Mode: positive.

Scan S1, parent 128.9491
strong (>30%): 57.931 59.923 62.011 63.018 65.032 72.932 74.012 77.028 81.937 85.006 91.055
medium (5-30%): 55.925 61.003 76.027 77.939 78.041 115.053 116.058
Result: No formula scored well. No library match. tR 245 s.

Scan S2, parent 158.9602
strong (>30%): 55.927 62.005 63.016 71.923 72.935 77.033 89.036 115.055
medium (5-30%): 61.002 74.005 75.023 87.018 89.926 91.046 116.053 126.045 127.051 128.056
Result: No formula scored well. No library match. tR 227 s.

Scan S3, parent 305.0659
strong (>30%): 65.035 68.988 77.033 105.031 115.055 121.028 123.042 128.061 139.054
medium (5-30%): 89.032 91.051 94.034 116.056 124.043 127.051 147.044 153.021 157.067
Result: No formula scored well. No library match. tR 185 s.

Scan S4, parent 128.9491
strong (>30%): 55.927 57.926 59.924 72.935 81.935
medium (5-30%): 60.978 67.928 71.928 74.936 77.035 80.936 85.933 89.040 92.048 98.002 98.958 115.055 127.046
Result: No formula scored well. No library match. tR 212 s.

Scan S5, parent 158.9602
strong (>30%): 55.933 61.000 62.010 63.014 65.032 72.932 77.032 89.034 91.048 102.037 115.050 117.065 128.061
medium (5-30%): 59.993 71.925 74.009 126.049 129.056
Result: No formula scored well. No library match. tR 234 s.

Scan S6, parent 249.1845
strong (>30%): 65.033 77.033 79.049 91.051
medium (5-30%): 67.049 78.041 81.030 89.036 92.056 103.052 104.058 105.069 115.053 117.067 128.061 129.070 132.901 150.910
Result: Ion formula probably C16H25O2+. Much of the strong signal is not assigned to this ion. tR 260 s.

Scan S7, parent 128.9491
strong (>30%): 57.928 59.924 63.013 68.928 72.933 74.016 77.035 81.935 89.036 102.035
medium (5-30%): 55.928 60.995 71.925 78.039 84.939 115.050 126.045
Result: Mass differences fit C2H4O2 to 68.928. No formula scored well. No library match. tR 236 s.

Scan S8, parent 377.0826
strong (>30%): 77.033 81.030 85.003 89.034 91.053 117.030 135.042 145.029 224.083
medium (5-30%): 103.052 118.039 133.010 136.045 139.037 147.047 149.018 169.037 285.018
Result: No formula scored well. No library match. tR 195 s.

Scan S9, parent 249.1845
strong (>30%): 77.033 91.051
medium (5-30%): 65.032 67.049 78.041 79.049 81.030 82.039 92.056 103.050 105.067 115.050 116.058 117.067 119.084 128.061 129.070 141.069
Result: Ion formula probably C16H25O2+. Much of the strong signal is not assigned to this ion. tR 241 s.

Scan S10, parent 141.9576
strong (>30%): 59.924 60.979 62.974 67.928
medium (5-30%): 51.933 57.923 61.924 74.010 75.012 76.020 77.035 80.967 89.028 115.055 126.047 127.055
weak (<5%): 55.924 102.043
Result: No formula scored well. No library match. tR 215 s.

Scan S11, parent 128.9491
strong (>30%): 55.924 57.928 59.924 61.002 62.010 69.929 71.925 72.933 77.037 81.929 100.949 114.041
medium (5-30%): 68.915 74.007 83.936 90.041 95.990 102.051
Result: No formula scored well. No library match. tR 204 s.

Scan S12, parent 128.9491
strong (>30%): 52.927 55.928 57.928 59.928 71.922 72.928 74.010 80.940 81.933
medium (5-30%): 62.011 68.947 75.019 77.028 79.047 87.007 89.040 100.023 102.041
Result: No formula scored well. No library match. tR 208 s.

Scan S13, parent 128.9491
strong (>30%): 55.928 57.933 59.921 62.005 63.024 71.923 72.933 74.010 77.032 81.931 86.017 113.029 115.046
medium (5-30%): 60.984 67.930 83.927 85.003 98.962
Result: Mass differences fit CH3NO to 83.927. No formula scored well. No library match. tR 196 s.

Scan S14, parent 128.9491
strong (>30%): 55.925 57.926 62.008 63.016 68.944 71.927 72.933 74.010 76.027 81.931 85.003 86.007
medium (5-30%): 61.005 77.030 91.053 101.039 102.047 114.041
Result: No formula scored well. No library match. tR 193 s.

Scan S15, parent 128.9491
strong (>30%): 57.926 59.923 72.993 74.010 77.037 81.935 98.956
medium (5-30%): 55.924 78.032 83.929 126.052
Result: Mass differences fit CH3NO to 83.929. No formula scored well. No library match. tR 221 s.

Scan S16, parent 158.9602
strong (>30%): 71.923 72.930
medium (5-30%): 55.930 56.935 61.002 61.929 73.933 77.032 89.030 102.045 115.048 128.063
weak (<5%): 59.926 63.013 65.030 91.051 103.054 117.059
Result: Likely inorganic or metal-containing ion. A better scan would help confirm this. Estimated probability 0.78. tR 177 s.

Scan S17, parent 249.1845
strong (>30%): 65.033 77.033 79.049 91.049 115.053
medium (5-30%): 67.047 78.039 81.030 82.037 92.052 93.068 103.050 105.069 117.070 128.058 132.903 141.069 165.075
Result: Ion formula probably C16H25O2+. Much of the strong signal is not assigned to this ion. tR 253 s.

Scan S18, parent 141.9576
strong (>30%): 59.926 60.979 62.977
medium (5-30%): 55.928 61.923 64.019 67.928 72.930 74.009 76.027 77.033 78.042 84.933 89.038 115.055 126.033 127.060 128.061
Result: No formula scored well. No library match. tR 189 s.

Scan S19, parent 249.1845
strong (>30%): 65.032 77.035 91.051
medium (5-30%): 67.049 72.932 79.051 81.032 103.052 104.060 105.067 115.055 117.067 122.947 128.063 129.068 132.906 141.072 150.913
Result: Ion formula probably C16H25O2+. Much of the strong signal is not assigned to this ion. tR 257 s.

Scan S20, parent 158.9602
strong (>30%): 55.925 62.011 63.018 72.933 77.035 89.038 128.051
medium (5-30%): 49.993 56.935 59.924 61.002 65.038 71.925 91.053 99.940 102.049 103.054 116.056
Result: No formula scored well. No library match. tR 218 s.

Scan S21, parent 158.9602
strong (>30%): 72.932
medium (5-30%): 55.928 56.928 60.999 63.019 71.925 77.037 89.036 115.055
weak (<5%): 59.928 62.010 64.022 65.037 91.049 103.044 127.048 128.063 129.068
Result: Likely inorganic or metal-containing ion. A better scan would help confirm this. Estimated probability 0.78. tR 180 s.

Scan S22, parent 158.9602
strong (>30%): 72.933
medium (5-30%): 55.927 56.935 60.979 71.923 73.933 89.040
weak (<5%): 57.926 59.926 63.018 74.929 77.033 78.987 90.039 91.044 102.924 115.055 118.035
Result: Likely inorganic or metal-containing ion. Estimated probability 0.80. tR 170 s.

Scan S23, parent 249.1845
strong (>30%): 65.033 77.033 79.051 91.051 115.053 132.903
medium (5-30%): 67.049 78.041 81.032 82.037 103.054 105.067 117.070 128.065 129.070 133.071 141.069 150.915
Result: Ion formula probably C16H25O2+. Much of the strong signal is not assigned to this ion. tR 250 s.

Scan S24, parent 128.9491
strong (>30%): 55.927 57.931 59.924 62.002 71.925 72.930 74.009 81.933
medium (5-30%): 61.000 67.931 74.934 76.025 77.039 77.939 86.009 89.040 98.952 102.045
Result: No formula scored well. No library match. tR 211 s.

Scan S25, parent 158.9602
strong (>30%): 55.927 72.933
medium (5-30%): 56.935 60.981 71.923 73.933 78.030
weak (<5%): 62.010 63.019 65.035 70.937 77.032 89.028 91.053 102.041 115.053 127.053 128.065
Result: Likely inorganic or metal-containing ion. Estimated probability 0.80. tR 168 s.

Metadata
Organism or sample type: Tasmannia piperita
Mass spectrometer: Xevo G2 XS Tof
Preparation in this study: Plant extract analysed by UPLC-QTOF (Xevo G2 XS) in data-dependent acquisition mode.
Material: plant extract
Method: collision energy ramp 45-60 V
Project: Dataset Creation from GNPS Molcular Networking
